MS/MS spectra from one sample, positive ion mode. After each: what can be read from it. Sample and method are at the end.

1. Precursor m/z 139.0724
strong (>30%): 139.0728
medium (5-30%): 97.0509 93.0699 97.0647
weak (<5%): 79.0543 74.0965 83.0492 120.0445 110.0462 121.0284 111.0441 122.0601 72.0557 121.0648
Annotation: Composition C4H7N6+; not identified further. A better scan would help confirm this. Eluted at 0.4 min.

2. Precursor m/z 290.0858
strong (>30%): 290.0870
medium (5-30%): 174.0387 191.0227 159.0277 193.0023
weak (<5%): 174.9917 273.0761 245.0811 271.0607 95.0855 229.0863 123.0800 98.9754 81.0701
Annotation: Reads as metal adduct ion. Confidence 0.65. Eluted at 0.4 min.

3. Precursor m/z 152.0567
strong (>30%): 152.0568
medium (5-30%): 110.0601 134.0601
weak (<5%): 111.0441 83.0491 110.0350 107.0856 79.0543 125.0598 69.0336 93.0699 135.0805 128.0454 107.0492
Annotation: Best ion formula, uncertain: C5H6N5O+. Eluted at 0.4 min.

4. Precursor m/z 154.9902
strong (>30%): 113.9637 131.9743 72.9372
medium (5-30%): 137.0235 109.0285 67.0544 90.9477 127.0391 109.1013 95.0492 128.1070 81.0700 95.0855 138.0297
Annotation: Probably not a sample metabolite as such: iron adduct ion, FeC4H7N2O+. Confidence 0.93. Eluted at 0.4 min.

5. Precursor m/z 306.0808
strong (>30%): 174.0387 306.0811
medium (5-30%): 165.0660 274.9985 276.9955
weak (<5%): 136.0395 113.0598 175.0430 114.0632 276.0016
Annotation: [M+Na]+ of C10H13N5O5; probably Guanosine, Nc1nc2c(ncn2C2OC(CO)C(O)C2O)c(=O)[nH]1 or a near isomer. Likely class: Purine nucleosides. Confidence 0.75. Eluted at 0.4 min.
Chance of each structure for C10H13N5O5 [M+Na]+: Guanosine, Nc1nc2c(ncn2C2OC(CO)C(O)C2O)c(=O)[nH]1, p=38% | none of these, p=62%
Annotated peaks: 165.0660: C8H9N2O2+ | 174.0387: C5H5N5NaO+ | 306.0811: C10H13N5NaO5+ precursor

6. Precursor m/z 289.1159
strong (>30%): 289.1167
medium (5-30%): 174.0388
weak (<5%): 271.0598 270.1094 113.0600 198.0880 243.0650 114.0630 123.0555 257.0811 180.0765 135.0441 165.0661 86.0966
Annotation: Best ion formula, uncertain: C13H18N2NaO4+. Eluted at 0.4 min.

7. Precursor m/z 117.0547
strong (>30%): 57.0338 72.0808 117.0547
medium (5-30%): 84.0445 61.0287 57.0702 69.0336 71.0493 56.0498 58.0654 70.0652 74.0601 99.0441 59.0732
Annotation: Ion C5H9O3+, likely [M+H]+ of C5H8O3; structure open. Confidence 0.84. Eluted at 0.4 min.
Annotated peaks: 57.0338: C3H5O+ | 61.0287: C2H5O2+ | 69.0336: C4H5O+ | 71.0493: C4H7O+ | 99.0441: C5H7O2+ | 117.0547: C5H9O3+ precursor

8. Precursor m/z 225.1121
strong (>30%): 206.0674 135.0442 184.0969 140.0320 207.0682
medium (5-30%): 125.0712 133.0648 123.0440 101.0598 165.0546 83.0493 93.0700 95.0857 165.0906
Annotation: Ion C12H17O4+, likely [M+H]+ of C12H16O4; structure open. Confidence 0.95. Eluted at 0.4 min.
Annotated peaks: 83.0493: C5H7O+ | 93.0700: C7H9+ | 95.0857: C7H11+ | 101.0598: C5H9O2+ | 123.0440: C7H7O2+ | 133.0648: C9H9O+ | 135.0442: C8H7O2+ | 165.0546: C9H9O3+ | 165.0906: C10H13O2+

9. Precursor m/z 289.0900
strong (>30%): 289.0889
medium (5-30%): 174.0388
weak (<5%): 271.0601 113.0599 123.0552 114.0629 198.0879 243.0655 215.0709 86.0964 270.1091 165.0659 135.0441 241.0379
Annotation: Best ion formula, uncertain: C15H14NO5+. What was isolated is the M+1 isotope of that ion. Eluted at 0.4 min.

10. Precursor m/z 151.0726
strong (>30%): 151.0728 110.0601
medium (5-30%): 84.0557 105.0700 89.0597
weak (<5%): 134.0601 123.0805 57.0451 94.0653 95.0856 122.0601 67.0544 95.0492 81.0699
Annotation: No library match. Formula: undetermined. Small ions: 122.0601 C7H8NO+, 110.0601 C6H8NO+, 95.0856 C7H11+, 95.0492 C6H7O+, 94.0653 C6H8N+, 89.0597 C4H9O2+, 84.0557 C3H6N3+, 81.0699 C6H9+, 67.0544 C5H7+, 57.0451 C2H5N2+. Eluted at 0.4 min.

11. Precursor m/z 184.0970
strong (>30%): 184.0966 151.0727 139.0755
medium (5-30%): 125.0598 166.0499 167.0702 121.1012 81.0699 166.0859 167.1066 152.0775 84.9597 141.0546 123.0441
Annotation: Composition C9H14NO3+; not identified further. Eluted at 0.4 min.

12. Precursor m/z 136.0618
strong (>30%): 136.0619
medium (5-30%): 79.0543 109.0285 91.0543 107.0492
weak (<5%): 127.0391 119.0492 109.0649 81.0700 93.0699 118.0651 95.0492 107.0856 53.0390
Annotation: Best ion formula, uncertain: C5H6N5+. Eluted at 0.4 min.

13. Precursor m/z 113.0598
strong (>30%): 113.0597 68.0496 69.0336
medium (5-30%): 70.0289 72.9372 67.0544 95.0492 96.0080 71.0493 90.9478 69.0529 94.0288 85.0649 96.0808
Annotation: Composition C6H9O2+; not identified further. Eluted at 0.4 min.

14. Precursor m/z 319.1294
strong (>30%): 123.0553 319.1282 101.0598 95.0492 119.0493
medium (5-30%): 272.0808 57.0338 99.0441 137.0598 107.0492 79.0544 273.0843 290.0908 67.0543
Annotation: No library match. Ranked ion formulas (unconfirmed): C16H19N2O5+, score 0.25. Small ions: 137.0598 C8H9O2+, 123.0553 C6H7N2O+, 107.0492 C7H7O+, 101.0598 C5H9O2+, 99.0441 C5H7O2+, 95.0492 C6H7O+, 79.0544 C6H7+, 67.0543 C5H7+, 57.0338 C3H5O+. Eluted at 0.5 min.

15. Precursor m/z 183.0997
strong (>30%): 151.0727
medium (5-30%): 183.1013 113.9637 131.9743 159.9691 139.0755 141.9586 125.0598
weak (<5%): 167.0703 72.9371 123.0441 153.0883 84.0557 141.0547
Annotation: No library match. Formula: undetermined. Neutral losses: CH4O to 151.0727. Small ions: 125.0598 C7H9O2+. Eluted at 0.5 min.

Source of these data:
Organism: Alternaria
Instrument: Q Exactive
Preparation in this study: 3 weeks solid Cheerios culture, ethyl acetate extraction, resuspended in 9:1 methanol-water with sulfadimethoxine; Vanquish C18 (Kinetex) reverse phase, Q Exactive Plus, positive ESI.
Extract: ethyl acetate
Time: 3 weeks
Method: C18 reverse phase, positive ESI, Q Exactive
Material: fungal culture extract
Project: Chemical and Genetic Fungal Diversity
Repository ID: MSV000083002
